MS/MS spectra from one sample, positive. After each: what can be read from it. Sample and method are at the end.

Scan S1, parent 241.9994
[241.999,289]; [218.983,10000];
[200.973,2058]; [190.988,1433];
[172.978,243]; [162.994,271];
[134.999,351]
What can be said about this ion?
Likely inorganic or metal-containing ion. Estimated probability 0.80. Eluted at 0.5 min.

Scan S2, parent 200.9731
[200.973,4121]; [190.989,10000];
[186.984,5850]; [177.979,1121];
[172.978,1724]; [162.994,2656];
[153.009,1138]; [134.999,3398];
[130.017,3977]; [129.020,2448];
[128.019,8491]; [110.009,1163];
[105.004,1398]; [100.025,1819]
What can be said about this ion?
Probably not a sample metabolite as such: calcium adduct ion, CaC8H3NO3+. A better scan would help confirm this. Estimated probability 0.91. Eluted at 0.6 min.

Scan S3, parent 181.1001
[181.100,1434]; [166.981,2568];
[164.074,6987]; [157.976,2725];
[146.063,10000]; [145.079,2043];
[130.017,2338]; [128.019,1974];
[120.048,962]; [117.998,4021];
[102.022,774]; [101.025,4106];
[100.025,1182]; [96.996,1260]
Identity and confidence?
Tentative composition C6H17N2O2S+. A better scan would help confirm this. Eluted at 0.5 min.

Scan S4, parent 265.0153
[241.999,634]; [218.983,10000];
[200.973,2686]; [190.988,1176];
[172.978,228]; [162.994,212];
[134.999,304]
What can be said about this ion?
Likely metal adduct ion. Estimated probability 0.66. Eluted at 0.5 min.

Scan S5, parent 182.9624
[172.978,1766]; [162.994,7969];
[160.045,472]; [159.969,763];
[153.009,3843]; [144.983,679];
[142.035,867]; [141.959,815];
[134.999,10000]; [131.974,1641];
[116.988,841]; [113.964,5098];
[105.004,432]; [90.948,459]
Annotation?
Likely inorganic or metal-containing ion. A better scan would help confirm this. Estimated probability 0.78. Eluted at 0.5 min.

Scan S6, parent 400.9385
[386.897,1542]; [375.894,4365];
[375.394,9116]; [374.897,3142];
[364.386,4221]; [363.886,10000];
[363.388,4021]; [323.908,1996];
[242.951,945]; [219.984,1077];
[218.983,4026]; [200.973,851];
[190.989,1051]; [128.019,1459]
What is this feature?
Likely inorganic or metal-containing ion. A better scan would help confirm this. Estimated probability 0.78. Eluted at 0.6 min.

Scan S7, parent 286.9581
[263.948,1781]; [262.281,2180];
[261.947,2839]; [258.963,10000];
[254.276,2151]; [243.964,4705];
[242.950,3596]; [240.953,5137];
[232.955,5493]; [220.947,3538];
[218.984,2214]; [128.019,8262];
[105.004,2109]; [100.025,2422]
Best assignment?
Likely inorganic or metal-containing ion. Estimated probability 0.80. Eluted at 0.6 min.

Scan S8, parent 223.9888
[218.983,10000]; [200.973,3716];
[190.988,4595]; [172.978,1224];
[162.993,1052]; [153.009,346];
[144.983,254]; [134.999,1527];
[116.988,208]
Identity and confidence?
Likely metal adduct ion. Estimated probability 0.58. Eluted at 0.5 min.

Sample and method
Source given for the study: environmental samples
Mass spectrometer: Q Exactive
Setting: reef
Method: C18 reverse phase, Q Exactive
Depth (m): 10
Extract: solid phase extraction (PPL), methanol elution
Material: seawater dissolved organic matter
Project: DOM samples from Aruba 2019
